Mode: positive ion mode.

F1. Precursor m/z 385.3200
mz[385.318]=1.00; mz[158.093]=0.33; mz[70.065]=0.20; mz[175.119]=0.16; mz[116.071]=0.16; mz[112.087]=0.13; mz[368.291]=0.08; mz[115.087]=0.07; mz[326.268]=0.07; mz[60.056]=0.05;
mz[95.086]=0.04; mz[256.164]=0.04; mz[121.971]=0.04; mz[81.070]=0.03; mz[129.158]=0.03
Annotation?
[M+H]+ of C20H40N4O3; a weak lead is C14:0 N-Acyl Arginine, CCCCCCCCCCCCCC(=O)NC(CCCN=C(N)N)C(=O)O or something close to it. (p = 0.57). RT 5.4 min.
Assigned peaks: 70.065 = C4H8N+ | 81.070 = C6H9+ | 95.086 = C7H11+ | 112.087 = C5H10N3+ | 115.087 = C5H11N2O+ | 116.071 = C5H10NO2+ | 158.093 = C6H12N3O2+ | 175.119 = C6H15N4O2+ | 368.291 = C20H38N3O3+ | 385.318 = C20H41N4O3+ precursor

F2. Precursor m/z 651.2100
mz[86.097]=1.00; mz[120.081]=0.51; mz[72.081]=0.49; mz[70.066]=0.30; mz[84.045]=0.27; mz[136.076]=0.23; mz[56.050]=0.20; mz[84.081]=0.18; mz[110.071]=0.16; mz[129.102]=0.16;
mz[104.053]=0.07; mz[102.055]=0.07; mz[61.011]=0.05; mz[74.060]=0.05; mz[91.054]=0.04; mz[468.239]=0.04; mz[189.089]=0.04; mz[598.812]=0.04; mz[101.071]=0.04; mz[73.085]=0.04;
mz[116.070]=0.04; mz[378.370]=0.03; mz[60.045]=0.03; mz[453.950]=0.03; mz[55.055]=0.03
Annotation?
Low-mass fragments fit 136.076 C8H10NO+, 120.081 C8H10N+, 110.071 C5H8N3+, 102.055 C4H8NO2+, 86.097 C5H12N+, 84.081 C5H10N+, 84.045 C4H6NO+, 72.081 C4H10N+, 70.066 C4H8N+, 56.050 C3H6N+. Possible markers: 136.076 (tyrosine immonium), 120.081 (phenylalanine immonium), 110.071 (histidine immonium). RT 5.4 min.

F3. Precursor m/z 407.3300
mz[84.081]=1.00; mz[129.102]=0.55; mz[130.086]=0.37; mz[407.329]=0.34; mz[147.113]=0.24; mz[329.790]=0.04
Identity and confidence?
Low-mass fragments fit 147.113 C6H15N2O2+, 130.086 C6H12NO2+, 84.081 C5H10N+. Possible markers: 84.081 (lysine or pipecolate immonium). RT 5.4 min.

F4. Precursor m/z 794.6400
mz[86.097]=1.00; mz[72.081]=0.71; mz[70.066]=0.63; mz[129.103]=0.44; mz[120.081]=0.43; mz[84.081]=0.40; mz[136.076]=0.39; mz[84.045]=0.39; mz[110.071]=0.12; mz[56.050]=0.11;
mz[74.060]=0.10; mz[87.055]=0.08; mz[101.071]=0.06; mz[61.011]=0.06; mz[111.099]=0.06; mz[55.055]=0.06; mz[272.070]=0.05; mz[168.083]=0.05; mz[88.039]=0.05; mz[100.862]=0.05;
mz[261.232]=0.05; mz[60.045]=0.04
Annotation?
Low-mass fragments fit 136.076 C8H10NO+, 120.081 C8H10N+, 110.071 C5H8N3+, 101.071 C4H9N2O+, 88.039 C3H6NO2+, 87.055 C3H7N2O+, 86.097 C5H12N+, 84.081 C5H10N+, 84.045 C4H6NO+, 74.060 C3H8NO+, 72.081 C4H10N+, 70.066 C4H8N+, 56.050 C3H6N+, 55.055 C4H7+. Possible markers: 136.076 (tyrosine immonium), 120.081 (phenylalanine immonium), 86.097 (leucine or isoleucine immonium). RT 5.4 min.

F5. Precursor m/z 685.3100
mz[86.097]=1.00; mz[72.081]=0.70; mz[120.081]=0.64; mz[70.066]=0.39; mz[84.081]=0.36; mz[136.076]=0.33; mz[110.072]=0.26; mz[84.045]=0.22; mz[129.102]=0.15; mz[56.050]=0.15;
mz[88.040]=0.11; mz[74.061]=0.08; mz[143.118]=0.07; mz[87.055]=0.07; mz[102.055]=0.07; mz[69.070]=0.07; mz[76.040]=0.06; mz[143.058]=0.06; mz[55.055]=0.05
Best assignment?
Low-mass fragments fit 143.118 C7H15N2O+, 120.081 C8H10N+, 110.072 C5H8N3+, 102.055 C4H8NO2+, 88.040 C3H6NO2+, 87.055 C3H7N2O+, 86.097 C5H12N+, 84.081 C5H10N+, 84.045 C4H6NO+, 76.040 C2H6NO2+, 74.061 C3H8NO+, 72.081 C4H10N+, 70.066 C4H8N+, 69.070 C5H9+, 56.050 C3H6N+. Possible markers: 120.081 (phenylalanine immonium), 110.072 (histidine immonium), 86.097 (leucine or isoleucine immonium). RT 5.4 min.

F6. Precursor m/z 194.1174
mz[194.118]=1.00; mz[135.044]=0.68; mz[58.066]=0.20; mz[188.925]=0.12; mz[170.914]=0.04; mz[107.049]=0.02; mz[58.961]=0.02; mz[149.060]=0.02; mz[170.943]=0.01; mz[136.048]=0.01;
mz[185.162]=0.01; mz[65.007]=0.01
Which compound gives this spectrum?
[M]+ of C11H16NO2; a weak lead is (4-carboxyphenyl)methyl-trimethylazanium, C[N+](C)(C)Cc1ccc(C(=O)O)cc1 or something close to it. (p = 0.51). RT 5.4 min.
Assigned peaks: 58.066 = C3H8N+ | 135.044 = C8H7O2+ | 194.118 = C11H16NO2+ precursor
Structure candidates for C11H16NO2 [M]+, most likely first: (4-carboxyphenyl)methyl-trimethylazanium, C[N+](C)(C)Cc1ccc(C(=O)O)cc1 (39%) | (3-carboxyphenyl)methyl-trimethylazanium, C[N+](C)(C)Cc1cccc(C(=O)O)c1 (3%) | other (58%)

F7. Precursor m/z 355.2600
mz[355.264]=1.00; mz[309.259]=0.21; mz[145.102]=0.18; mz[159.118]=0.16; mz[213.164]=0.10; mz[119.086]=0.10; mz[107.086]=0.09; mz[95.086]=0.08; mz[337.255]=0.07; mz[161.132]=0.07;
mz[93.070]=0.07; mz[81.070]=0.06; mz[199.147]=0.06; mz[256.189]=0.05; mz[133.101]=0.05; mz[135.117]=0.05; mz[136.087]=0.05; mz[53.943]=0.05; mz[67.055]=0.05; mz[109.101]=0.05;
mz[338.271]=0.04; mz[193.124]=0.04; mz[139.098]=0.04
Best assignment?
Low-mass fragments fit 161.132 C12H17+, 159.118 C12H15+, 145.102 C11H13+, 136.087 C7H10N3+, 135.117 C10H15+, 133.101 C10H13+, 119.086 C9H11+, 109.101 C8H13+, 107.086 C8H11+, 95.086 C7H11+, 93.070 C7H9+, 81.070 C6H9+, 67.055 C5H7+. RT 5.5 min.

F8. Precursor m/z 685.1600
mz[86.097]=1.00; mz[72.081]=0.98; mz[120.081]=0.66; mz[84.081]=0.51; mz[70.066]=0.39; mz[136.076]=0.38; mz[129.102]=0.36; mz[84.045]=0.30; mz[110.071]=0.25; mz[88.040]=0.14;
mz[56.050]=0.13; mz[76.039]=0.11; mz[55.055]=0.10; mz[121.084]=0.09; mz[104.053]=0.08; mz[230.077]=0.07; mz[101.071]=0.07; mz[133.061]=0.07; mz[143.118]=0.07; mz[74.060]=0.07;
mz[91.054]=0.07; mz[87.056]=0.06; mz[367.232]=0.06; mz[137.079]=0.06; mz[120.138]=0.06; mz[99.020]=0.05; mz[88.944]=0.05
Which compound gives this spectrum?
Low-mass fragments fit 136.076 C8H10NO+, 120.081 C8H10N+, 110.071 C5H8N3+, 101.071 C4H9N2O+, 91.054 C7H7+, 88.040 C3H6NO2+, 87.056 C3H7N2O+, 86.097 C5H12N+, 84.081 C5H10N+, 84.045 C4H6NO+, 76.039 C2H6NO2+, 74.060 C3H8NO+, 72.081 C4H10N+, 70.066 C4H8N+, 56.050 C3H6N+, 55.055 C4H7+. Possible markers: 136.076 (tyrosine immonium), 120.081 (phenylalanine immonium), 110.071 (histidine immonium). RT 5.5 min.

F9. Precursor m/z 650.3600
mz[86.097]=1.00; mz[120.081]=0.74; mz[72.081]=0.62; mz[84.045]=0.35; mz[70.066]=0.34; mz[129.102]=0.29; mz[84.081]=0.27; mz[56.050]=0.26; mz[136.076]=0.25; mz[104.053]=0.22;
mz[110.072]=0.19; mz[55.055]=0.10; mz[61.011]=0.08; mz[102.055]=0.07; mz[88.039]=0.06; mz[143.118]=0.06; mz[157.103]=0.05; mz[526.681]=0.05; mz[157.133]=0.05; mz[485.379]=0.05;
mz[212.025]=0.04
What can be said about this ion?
Low-mass fragments fit 143.118 C7H15N2O+, 136.076 C8H10NO+, 120.081 C8H10N+, 110.072 C5H8N3+, 102.055 C4H8NO2+, 88.039 C3H6NO2+, 86.097 C5H12N+, 84.081 C5H10N+, 84.045 C4H6NO+, 72.081 C4H10N+, 70.066 C4H8N+, 56.050 C3H6N+, 55.055 C4H7+. Possible markers: 136.076 (tyrosine immonium), 120.081 (phenylalanine immonium), 110.072 (histidine immonium). RT 5.5 min.

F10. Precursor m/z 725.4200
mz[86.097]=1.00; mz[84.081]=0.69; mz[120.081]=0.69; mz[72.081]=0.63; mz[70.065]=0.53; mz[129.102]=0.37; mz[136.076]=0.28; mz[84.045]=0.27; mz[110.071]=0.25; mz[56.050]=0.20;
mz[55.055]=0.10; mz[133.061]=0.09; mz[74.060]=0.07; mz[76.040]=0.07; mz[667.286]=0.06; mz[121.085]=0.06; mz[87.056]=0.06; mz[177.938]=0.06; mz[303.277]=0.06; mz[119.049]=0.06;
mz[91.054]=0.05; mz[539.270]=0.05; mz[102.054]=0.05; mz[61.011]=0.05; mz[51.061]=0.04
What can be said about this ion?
Low-mass fragments fit 136.076 C8H10NO+, 120.081 C8H10N+, 110.071 C5H8N3+, 102.054 C4H8NO2+, 91.054 C7H7+, 87.056 C3H7N2O+, 86.097 C5H12N+, 84.081 C5H10N+, 84.045 C4H6NO+, 76.040 C2H6NO2+, 74.060 C3H8NO+, 72.081 C4H10N+, 70.065 C4H8N+, 56.050 C3H6N+, 55.055 C4H7+. Possible markers: 136.076 (tyrosine immonium), 120.081 (phenylalanine immonium), 110.071 (histidine immonium). RT 5.5 min.

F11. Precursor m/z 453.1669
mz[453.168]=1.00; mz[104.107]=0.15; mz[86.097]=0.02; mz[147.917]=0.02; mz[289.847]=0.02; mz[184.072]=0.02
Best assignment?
Low-mass fragments fit 104.107 C5H14NO+, 86.097 C5H12N+. Possible markers: 104.107 (choline). RT 5.5 min.

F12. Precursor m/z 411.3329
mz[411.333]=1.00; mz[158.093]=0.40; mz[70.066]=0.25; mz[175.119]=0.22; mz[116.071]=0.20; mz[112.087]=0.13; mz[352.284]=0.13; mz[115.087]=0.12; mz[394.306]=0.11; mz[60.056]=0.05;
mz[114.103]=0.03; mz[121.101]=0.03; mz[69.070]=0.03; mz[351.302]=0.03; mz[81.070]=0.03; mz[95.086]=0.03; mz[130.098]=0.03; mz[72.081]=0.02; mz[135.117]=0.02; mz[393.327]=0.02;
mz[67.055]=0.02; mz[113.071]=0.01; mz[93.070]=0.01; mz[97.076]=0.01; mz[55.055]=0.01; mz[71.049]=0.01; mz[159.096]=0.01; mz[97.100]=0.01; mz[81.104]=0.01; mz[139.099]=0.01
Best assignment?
C22H43N4O3+; most likely C22H42N4O3 as [M+H]+. No structure assigned. A better scan would help confirm this. (p = 0.91). RT 5.6 min.
Assigned peaks: 67.055 = C5H7+ | 69.070 = C5H9+ | 70.066 = C4H8N+ | 72.081 = C4H10N+ | 81.070 = C6H9+ | 95.086 = C7H11+ | 112.087 = C5H10N3+ | 114.103 = C5H12N3+ | 115.087 = C5H11N2O+ | 116.071 = C5H10NO2+ | 121.101 = C9H13+ | 130.098 = C5H12N3O+ | 135.117 = C10H15+ | 158.093 = C6H12N3O2+ | 175.119 = C6H15N4O2+ | 351.302 = C21H39N2O2+ | 352.284 = C21H38NO3+ | 394.306 = C22H40N3O3+ | 411.333 = C22H43N4O3+ precursor

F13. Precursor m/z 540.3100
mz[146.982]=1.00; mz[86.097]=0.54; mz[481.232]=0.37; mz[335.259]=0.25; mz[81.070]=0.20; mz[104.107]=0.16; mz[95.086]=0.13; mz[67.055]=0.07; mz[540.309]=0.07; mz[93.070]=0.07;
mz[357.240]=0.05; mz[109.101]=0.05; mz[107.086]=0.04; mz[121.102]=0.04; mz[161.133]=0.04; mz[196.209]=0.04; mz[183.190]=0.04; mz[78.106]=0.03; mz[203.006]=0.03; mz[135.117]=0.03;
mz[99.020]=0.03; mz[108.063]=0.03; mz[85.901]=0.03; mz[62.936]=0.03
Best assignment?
A weak lead: LPC 18:3, C26H48NO7P, [M+Na]+. (p = 0.64). RT 5.6 min.
Assigned peaks: 67.055 = C5H7+ | 81.070 = C6H9+ | 86.097 = C5H12N+ | 93.070 = C7H9+ | 95.086 = C7H11+ | 104.107 = C5H14NO+ | 109.101 = C8H13+ | 146.982 = C2H5NaO4P+ | 335.259 = C21H35O3+ | 481.232 = C23H39NaO7P+ | 540.309 = C26H48NNaO7P+ precursor

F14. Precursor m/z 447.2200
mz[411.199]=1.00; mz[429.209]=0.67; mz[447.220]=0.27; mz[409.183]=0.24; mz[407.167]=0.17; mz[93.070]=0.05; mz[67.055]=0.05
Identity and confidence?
Ion formula probably C26H28FN4O2+. A better scan would help confirm this. (p = 0.77). RT 5.6 min.
Assigned peaks: 67.055 = C5H7+ | 93.070 = C7H9+ | 411.199 = C26H24FN4+ | 429.209 = C26H26FN4O+ | 447.220 = C26H28FN4O2+ precursor

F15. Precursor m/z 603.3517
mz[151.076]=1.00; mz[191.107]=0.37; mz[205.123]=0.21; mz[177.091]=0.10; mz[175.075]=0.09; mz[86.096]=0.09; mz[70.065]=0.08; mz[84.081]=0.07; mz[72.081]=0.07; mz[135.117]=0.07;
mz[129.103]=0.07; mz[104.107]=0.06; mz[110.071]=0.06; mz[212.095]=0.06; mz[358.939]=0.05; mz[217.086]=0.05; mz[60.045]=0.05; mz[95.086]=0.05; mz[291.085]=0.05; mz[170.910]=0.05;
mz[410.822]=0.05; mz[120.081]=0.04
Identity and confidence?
Ion formula probably C34H51O9+. A better scan would help confirm this. (p = 0.87). RT 5.6 min.
Assigned peaks: 95.086 = C7H11+ | 135.117 = C10H15+ | 151.076 = C9H11O2+ | 175.075 = C11H11O2+ | 177.091 = C11H13O2+ | 191.107 = C12H15O2+ | 205.123 = C13H17O2+ | 217.086 = C13H13O3+

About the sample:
Organism: Mus musculus
Acquired on: Q Exactive
Study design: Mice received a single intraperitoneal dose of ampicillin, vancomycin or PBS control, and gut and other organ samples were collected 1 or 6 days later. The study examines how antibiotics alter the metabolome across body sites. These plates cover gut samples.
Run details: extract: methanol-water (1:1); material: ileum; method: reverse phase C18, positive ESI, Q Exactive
Title: ABX 3D Mouse Plates 1-16
